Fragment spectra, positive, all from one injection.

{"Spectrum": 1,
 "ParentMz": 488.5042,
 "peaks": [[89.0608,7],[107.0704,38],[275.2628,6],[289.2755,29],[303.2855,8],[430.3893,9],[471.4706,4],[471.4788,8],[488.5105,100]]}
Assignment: Neutral losses: NH3 to 471.4788. Fragments with one fitting formula: 107.0704 C4H11O3+. Retention 482 s.

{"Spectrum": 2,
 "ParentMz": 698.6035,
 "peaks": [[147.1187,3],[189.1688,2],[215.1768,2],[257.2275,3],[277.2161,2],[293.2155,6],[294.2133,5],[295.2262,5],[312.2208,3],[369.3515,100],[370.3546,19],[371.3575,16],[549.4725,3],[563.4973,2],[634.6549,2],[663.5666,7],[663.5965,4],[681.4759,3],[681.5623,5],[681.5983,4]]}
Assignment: Likely formula C45H76O4 ([M+NH4]+, ion C45H80NO4+). This scan alone may not settle the call. Retention 524 s.
Peak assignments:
- 295.2262 C18H31O3+
- 369.3515 C27H45+
- 663.5666 C45H75O3+ loss of H2O + NH3

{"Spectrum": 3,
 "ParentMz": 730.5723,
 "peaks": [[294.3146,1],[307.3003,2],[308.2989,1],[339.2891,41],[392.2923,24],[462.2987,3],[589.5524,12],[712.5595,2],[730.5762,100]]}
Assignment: Tentatively the lipid PE O-36:2 (C41H80NO7P, [M+H]+). Retention 462 s.
Peak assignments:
- 307.3003 C21H39O+
- 339.2891 C21H39O3+
- 462.2987 C23H45NO6P+
- 589.5524 C39H73O3+
- 712.5595 C41H79NO6P+ loss of H2O
- 730.5762 precursor

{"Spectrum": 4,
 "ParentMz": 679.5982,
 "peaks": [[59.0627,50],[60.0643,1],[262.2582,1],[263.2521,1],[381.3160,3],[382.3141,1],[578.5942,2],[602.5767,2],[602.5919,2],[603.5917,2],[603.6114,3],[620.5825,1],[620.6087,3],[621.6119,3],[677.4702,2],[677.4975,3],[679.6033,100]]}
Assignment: Composition C41H79N2O5+; not identified further. Another ion of the same compound would help confirm this. Retention 483 s.

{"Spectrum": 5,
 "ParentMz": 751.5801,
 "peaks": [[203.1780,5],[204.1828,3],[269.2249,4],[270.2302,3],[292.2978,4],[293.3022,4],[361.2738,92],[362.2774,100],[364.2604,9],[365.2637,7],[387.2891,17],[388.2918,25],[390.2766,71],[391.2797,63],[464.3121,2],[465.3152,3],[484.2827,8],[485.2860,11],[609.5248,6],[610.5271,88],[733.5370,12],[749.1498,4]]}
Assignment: Candidate ion formulas, none certain: C43H79N2O8+ 0.08. Retention 406 s.

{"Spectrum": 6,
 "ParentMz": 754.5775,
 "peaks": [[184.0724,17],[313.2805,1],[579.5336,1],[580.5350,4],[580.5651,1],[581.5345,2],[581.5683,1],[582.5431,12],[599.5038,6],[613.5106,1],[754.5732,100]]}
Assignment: Ion formula probably C43H81NO7P+. Retention 381 s.
Peak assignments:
- 184.0724 C5H15NO4P+
- 579.5336 C37H71O4+
- 580.5651 C37H74NO3+
- 582.5431 C36H72NO4+
- 599.5038 C39H67O4+
- 754.5732 precursor

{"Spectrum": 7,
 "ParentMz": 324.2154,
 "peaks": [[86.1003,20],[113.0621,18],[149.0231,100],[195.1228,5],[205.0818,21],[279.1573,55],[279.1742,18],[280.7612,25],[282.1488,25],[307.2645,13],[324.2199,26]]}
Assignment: Candidate ion formulas, none certain: C18H30NO4+ 0.16. Neutral losses: C2H7N to 279.1573. Retention 510 s.

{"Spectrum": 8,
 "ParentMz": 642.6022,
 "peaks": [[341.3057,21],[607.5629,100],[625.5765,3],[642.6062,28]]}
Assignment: Ion formula probably C39H80NO5+. Retention 531 s.
Peak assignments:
- 341.3057 C21H41O3+
- 607.5629 C39H75O4+ loss of H2O + NH3
- 642.6062 precursor

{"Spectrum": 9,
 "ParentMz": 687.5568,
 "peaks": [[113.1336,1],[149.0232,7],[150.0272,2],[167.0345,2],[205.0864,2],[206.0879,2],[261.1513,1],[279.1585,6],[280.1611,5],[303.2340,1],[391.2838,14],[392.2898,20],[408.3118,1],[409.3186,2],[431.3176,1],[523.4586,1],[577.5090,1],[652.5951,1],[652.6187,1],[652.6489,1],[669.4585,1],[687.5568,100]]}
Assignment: Ion formula probably C41H76NaO6+. Retention 532 s.
Peak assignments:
- 149.0232 C8H5O3+
- 167.0345 C8H7O4+
- 205.0864 C12H13O3+
- 279.1585 C16H23O4+
- 687.5568 precursor

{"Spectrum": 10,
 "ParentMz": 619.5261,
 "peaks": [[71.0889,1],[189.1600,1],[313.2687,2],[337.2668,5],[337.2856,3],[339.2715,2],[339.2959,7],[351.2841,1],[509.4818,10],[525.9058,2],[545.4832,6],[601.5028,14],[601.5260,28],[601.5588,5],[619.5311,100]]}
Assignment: Composition C39H71O5+; not identified further. This scan alone may not settle the call. Retention 462 s.

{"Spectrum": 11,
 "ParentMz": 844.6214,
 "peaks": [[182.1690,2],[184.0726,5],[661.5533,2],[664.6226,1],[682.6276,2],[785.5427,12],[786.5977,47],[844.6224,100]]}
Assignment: Ion formula probably C48H88NNaO7P+. Retention 455 s.

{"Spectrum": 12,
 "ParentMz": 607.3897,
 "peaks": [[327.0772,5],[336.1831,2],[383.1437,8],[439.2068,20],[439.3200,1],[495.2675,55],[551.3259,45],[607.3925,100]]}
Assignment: Likely formula C38H55O4P ([M+H]+, ion C38H56O4P+). Likely class: Organic phosphoric acids and derivatives. Retention 457 s.
Possible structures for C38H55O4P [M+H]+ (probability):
- 0.16 CC(C)(C)c1ccc(OP(=O)(Oc2ccc(C(C)(C)C)cc2C(C)(C)C)Oc2ccc(C(C)(C)C)cc2C(C)(C)C)cc1 (in silico)
- 0.04 (2-tert-butylphenyl) bis(2,4-ditert-butylphenyl) phosphate, CC(C)(C)c1ccc(OP(=O)(Oc2ccccc2C(C)(C)C)Oc2ccc(C(C)(C)C)cc2C(C)(C)C)c(C(C)(C)C)c1
- 0.80 none of these
Peak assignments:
- 327.0772 C18H16O4P+
- 495.2675 C30H40O4P+
- 551.3259 C34H48O4P+ loss of C4H8
- 607.3925 precursor

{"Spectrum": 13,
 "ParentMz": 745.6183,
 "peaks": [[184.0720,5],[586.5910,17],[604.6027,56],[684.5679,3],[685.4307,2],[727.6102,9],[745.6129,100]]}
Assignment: Candidate ion formulas, none certain: C42H86N2O6P+ 0.61. Top candidate: [M+H]+ of C42H85N2O6P. If C42H86N2O6P+: fragments: 727.6102 C42H84N2O5P+, 684.5679 C40H79NO5P+, 604.6027 C40H78NO2+, 586.5910 C40H76NO+. Neutral losses: H2O to 727.6102, C2H8NO4P to 604.6027. Retention 469 s.

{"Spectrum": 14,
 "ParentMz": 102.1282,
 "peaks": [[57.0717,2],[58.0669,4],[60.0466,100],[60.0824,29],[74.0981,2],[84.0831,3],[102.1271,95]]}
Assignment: Ion formula probably C6H16N+. Much of the strong signal is not assigned to this ion. Retention 520 s.

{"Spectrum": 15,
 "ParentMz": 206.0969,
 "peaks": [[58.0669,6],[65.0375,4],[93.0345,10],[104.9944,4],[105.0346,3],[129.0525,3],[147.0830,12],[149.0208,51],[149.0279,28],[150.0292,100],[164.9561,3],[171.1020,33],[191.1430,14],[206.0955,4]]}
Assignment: Unassigned. Retention 449 s.

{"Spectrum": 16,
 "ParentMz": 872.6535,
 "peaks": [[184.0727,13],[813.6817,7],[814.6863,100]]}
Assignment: Ion formula probably C50H92NNaO7P+. Much of the strong signal is not assigned to this ion. Retention 461 s.

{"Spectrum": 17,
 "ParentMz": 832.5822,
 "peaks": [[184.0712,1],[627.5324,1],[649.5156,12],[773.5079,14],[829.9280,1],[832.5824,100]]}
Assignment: Likely formula C46H84NO8P ([M+Na]+, ion C46H84NNaO8P+). Retention 412 s.
Peak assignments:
- 773.5079 C43H75NaO8P+ loss of C3H9N
- 832.5824 precursor

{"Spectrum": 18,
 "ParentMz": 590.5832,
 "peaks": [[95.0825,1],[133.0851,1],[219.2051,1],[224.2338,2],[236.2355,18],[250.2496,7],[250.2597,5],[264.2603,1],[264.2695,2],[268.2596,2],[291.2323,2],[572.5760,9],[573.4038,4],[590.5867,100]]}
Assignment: Ion formula probably C39H76NO2+. This scan alone may not settle the call. Retention 495 s.

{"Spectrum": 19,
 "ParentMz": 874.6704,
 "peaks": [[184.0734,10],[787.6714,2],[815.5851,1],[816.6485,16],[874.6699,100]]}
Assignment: Ion formula probably C52H93NO7P+. Retention 466 s.

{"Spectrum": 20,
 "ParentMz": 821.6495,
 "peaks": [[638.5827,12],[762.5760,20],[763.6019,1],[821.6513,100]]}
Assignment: Probably SM 41:2;O2, C46H91N2O6P, as [M+Na]+. Retention 458 s.
Peak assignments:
- 762.5760 C43H82NNaO6P+ loss of C3H9N
- 821.6513 precursor

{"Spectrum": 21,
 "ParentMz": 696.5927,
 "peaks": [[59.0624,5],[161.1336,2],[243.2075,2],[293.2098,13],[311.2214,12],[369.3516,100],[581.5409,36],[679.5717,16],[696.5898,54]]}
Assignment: Likely formula C45H74O4 ([M+NH4]+, ion C45H78NO4+). This scan alone may not settle the call. Retention 526 s.
Peak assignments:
- 293.2098 C18H29O3+
- 311.2214 C18H31O4+
- 369.3516 C27H45+
- 696.5898 precursor

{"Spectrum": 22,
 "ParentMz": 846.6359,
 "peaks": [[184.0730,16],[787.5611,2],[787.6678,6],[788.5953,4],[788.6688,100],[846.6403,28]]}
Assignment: Ion formula probably C48H90NNaO7P+. Another ion of the same compound would help confirm this. Much of the strong signal is not assigned to this ion. Retention 460 s.

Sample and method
Sample: run type: pooled QC; method: reversed-phase LC-MS positive mode QTOF
Data set: Metabolomics Workbench ST000743 - GNPS - Metabolomics of bariatric weight loss
